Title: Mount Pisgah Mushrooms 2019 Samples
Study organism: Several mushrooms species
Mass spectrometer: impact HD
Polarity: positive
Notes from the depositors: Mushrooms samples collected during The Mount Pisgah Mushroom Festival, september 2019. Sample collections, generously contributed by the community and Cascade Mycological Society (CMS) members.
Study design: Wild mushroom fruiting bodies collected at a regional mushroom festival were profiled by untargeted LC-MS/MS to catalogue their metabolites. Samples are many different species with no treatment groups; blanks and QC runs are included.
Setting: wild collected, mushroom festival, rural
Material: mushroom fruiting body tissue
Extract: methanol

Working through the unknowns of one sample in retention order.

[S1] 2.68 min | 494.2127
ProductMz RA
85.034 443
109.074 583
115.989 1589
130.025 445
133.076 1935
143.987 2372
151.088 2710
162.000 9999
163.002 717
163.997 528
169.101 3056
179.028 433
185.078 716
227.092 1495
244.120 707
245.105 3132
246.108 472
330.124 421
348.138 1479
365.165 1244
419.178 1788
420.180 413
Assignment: Neutral losses: C2H5NO2 to 419.178. By mass alone: 169.101 C13H13+, 133.076 C8H9N2+.

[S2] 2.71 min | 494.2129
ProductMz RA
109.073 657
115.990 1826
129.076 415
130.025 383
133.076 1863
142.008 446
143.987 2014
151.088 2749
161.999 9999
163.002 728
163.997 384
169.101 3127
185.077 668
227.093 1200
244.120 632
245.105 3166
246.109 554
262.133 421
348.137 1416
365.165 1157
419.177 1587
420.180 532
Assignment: By mass alone: 169.101 C13H13+, 133.076 C8H9N2+.

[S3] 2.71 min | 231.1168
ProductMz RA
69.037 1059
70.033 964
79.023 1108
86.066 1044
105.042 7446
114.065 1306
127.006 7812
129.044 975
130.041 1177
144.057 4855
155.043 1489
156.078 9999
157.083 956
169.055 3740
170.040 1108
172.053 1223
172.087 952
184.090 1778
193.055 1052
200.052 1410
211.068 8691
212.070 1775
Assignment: No annotation.

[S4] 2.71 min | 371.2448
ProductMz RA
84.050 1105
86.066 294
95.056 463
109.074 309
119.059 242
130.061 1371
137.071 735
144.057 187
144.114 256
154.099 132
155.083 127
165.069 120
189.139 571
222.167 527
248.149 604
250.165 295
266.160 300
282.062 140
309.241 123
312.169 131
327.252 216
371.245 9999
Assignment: By mass alone: 137.071 C7H9N2O+.

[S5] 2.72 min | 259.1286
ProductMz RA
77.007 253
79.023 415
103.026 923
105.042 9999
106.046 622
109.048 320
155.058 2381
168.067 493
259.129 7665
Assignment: Formula candidates: C11H19N2O5+ 0.24.

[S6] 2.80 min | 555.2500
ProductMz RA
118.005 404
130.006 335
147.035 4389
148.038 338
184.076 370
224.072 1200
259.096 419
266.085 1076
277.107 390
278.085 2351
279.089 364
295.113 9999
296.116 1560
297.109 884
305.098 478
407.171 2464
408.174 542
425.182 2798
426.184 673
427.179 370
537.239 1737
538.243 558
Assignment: Neutral losses: H2O to 537.239. Formula candidates: C25H39N4O8S+ 0.19.

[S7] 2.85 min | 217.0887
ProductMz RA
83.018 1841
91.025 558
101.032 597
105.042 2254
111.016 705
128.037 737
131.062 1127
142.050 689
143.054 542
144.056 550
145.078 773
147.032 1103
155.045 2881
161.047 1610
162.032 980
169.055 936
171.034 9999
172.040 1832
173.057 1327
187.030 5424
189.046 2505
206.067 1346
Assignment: Not annotated.

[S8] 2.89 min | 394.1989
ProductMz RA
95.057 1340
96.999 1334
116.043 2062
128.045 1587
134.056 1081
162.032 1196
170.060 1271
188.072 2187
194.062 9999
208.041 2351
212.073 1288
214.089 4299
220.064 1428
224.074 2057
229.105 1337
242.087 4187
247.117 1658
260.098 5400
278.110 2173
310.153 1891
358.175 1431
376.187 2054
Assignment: Neutral losses: H2O to 376.187.

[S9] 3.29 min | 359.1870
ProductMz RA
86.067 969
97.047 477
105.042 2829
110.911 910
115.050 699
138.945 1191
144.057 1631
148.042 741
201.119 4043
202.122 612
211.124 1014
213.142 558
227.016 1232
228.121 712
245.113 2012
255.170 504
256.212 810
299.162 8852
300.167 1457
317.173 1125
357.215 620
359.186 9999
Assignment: Best ion formula, uncertain: C21H27O5+.

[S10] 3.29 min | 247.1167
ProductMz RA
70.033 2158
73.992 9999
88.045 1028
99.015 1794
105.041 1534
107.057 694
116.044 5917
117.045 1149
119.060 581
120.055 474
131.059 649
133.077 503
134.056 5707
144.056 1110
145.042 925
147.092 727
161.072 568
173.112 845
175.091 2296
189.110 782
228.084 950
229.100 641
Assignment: By mass alone: 147.092 C9H11N2+, 119.060 C7H7N2+.

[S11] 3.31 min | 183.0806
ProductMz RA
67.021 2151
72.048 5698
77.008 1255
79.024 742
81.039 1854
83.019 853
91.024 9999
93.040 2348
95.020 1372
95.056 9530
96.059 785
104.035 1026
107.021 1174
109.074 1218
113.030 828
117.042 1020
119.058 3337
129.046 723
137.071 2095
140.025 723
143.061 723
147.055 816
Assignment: Unknown.

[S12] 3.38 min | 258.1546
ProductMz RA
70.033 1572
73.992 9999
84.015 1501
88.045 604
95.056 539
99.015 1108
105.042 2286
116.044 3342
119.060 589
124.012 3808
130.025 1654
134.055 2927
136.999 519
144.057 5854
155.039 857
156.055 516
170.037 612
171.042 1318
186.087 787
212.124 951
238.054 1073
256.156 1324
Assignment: Not annotated.

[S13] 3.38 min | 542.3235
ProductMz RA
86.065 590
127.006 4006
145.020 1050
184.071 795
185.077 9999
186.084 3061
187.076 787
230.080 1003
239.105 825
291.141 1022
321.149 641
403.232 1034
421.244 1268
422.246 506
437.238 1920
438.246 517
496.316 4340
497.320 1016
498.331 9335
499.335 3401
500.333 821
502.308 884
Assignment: Neutral losses: CO2 to 498.331, CH2O2 to 496.316.

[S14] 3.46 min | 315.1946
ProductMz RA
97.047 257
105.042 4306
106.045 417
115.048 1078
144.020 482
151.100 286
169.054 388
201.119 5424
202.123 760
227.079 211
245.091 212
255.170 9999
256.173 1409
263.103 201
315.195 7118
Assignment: Best ion formula, uncertain: C20H27O3+. A better scan would help confirm this. Much of the strong signal is not assigned to this ion.

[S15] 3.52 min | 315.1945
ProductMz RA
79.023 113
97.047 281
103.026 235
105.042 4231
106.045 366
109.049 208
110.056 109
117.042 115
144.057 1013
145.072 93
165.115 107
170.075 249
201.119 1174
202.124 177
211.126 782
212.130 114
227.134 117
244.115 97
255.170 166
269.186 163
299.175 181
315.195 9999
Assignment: Best ion formula, uncertain: C20H27O3+. A better scan would help confirm this.

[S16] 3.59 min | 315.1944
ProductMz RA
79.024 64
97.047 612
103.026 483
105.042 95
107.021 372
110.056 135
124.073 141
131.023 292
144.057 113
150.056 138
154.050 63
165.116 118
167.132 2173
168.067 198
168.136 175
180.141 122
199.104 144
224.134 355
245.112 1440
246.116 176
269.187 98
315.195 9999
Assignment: Best ion formula, uncertain: C20H27O3+. A better scan would help confirm this.

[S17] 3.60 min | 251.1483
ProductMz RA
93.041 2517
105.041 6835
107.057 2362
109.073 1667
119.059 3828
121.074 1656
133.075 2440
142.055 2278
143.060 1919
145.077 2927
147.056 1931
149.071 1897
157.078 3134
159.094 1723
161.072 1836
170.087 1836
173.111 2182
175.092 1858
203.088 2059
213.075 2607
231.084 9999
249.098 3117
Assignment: By mass alone: 133.075 C8H9N2+.

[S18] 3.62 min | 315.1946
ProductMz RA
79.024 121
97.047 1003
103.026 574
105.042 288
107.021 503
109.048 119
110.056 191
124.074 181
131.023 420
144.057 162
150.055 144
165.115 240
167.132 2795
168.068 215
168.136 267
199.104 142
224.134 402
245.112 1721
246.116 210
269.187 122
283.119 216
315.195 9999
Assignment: Best ion formula, uncertain: C20H27O3+. A better scan would help confirm this.

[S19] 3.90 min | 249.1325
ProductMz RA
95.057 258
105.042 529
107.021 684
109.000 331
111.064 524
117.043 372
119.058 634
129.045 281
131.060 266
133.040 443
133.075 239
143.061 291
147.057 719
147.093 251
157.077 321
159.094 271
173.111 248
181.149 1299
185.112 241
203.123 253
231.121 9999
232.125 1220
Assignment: Neutral losses: H2O to 231.121. Formula candidates: C10H18N4NaO2+ 0.15.

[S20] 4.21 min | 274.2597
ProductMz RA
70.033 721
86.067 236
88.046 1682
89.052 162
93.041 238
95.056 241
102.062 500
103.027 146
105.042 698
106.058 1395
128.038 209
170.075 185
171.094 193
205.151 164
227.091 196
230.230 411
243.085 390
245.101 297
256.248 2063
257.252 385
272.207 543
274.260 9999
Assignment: Neutral losses: H2O to 256.248.

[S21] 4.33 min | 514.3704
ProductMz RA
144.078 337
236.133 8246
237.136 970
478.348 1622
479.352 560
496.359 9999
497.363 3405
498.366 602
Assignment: Neutral losses: H2O to 496.359, 2 H2O to 478.348.

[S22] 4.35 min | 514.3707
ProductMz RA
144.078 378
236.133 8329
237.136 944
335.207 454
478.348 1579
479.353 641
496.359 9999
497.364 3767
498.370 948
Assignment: Neutral losses: H2O to 496.359, 2 H2O to 478.348.
